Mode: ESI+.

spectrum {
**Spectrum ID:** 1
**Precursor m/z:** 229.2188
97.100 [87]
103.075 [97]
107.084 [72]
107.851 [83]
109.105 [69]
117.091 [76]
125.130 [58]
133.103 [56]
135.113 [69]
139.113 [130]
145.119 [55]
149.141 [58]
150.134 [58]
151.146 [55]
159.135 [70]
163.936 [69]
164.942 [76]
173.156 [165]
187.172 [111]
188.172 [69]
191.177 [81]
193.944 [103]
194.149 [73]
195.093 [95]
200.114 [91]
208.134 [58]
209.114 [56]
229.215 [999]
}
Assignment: Ion formula probably C14H29O2+. This scan alone may not settle the call. Eluted at 464 s.

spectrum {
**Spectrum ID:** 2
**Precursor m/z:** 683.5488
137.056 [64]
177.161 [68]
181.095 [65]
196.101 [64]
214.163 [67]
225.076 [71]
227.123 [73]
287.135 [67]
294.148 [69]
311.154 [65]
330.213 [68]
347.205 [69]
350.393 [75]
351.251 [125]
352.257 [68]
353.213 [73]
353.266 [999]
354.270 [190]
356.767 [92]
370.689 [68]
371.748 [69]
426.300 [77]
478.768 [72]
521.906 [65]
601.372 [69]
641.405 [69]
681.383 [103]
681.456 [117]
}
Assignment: Ion formula probably C38H76NaO8+. This scan alone may not settle the call. (p = 0.81). Eluted at 477 s.
Peak assignments: m/z 137.056 C6H10NaO2+; m/z 227.123 C10H20NaO4+

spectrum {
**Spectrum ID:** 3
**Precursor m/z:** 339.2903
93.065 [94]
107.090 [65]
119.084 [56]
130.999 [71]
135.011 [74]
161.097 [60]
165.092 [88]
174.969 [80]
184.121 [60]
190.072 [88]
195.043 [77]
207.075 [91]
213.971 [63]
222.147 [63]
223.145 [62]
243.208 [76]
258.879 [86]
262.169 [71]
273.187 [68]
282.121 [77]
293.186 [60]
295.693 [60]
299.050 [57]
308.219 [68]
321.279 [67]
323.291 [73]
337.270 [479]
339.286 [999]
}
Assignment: Ion formula probably C21H39O3+. Eluted at 478 s.

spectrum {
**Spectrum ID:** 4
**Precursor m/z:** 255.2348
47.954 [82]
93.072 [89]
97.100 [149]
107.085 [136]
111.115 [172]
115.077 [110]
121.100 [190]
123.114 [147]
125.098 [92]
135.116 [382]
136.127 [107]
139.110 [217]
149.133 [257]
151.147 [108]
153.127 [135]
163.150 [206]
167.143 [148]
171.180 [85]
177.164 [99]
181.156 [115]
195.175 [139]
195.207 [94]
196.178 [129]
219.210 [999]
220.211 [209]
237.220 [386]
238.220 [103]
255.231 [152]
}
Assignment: Ion formula probably C16H31O2+. (p = 0.80). Eluted at 479 s.
Peak assignments: m/z 97.100 C7H13+; m/z 107.085 C8H11+; m/z 111.115 C8H15+; m/z 115.077 C6H11O2+; m/z 121.100 C9H13+; m/z 135.116 C10H15+; m/z 139.110 C9H15O+; m/z 151.147 C11H19+; m/z 153.127 C10H17O+; m/z 167.143 C11H19O+; m/z 177.164 C13H21+; m/z 195.175 C13H23O+; m/z 219.210 C16H27+; m/z 237.220 C16H29O+; m/z 255.231 precursor

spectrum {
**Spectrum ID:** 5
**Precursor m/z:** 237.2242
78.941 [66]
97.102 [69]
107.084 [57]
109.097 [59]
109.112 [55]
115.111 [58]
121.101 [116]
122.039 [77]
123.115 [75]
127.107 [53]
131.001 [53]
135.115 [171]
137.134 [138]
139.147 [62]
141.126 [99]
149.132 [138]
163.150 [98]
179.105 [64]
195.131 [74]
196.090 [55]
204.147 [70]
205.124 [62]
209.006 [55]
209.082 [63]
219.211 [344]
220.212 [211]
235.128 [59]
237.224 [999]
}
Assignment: Ion formula probably C16H29O+. Eluted at 430 s.

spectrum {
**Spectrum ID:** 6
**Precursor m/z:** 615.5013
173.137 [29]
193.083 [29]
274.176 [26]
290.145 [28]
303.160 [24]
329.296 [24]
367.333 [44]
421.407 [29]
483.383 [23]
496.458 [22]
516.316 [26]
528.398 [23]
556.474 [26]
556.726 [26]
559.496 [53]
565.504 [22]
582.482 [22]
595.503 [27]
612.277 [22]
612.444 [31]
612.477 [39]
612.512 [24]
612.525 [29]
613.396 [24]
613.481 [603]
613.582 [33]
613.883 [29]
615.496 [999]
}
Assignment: Ion formula probably C39H67O5+. This scan alone may not settle the call. Eluted at 682 s.

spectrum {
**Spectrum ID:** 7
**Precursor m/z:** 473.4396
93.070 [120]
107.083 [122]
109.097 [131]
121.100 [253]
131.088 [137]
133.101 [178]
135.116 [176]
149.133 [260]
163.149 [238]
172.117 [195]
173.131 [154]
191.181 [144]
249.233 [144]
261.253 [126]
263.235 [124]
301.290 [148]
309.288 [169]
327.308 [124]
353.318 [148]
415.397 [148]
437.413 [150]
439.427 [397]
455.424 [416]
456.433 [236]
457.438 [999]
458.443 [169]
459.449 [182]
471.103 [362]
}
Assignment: Ion formula probably C32H57O2+. Eluted at 588 s.

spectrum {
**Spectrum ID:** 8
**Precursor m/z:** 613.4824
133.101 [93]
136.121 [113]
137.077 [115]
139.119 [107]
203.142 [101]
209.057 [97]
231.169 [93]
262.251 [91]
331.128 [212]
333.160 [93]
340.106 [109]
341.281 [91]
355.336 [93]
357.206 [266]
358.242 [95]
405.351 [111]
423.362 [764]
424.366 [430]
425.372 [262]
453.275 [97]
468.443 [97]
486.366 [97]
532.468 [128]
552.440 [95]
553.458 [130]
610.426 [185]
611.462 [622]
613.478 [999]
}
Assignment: Ion formula probably C39H65O5+. This scan alone may not settle the call. Eluted at 653 s.

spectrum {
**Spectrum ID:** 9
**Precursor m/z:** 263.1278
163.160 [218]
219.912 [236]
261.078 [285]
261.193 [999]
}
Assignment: Ion formula probably C15H19O4+. Eluted at 728 s.

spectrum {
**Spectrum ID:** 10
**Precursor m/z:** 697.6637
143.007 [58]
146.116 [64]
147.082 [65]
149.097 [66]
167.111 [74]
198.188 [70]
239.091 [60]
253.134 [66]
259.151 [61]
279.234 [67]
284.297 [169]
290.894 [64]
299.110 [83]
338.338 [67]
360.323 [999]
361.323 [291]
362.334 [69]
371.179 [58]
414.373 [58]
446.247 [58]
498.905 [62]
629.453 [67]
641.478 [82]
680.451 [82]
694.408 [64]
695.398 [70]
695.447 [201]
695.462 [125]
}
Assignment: The ion is C44H86N2NaO2+. This scan alone may not settle the call. (p = 0.92). Eluted at 615 s.
Peak assignments: m/z 146.116 C7H16NO2+; m/z 147.082 C10H11O+; m/z 149.097 C10H13O+; m/z 279.234 C18H31O2+; m/z 284.297 C18H38NO+; m/z 338.338 C22H44NO+; m/z 414.373 C26H49NNaO+

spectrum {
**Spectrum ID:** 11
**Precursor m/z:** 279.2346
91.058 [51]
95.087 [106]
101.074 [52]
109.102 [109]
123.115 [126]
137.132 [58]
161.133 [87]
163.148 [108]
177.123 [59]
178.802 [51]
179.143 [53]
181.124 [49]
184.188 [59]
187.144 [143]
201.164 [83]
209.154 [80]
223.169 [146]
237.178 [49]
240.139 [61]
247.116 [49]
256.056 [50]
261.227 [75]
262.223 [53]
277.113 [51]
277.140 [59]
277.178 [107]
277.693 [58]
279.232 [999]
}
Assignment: Ion formula probably C18H31O2+. This scan alone may not settle the call. Eluted at 461 s.

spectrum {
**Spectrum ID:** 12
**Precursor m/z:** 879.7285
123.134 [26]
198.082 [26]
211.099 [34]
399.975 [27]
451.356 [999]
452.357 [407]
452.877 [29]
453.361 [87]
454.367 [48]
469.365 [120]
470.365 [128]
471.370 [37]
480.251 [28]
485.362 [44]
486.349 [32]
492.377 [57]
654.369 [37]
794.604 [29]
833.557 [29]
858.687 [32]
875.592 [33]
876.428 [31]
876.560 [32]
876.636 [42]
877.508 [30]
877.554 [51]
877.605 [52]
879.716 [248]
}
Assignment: Ion formula probably C58H96NaO4+. This scan alone may not settle the call. (p = 0.81). Eluted at 628 s.

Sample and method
Source: Cyanobacteria
MS platform: maXis
Preparation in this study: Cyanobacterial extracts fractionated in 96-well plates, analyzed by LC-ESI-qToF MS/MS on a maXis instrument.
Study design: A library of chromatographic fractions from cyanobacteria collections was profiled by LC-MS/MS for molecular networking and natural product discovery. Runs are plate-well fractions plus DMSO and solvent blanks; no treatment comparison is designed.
Method: LC-ESI-qToF MS/MS, maXis
Title: Cyanobacteria
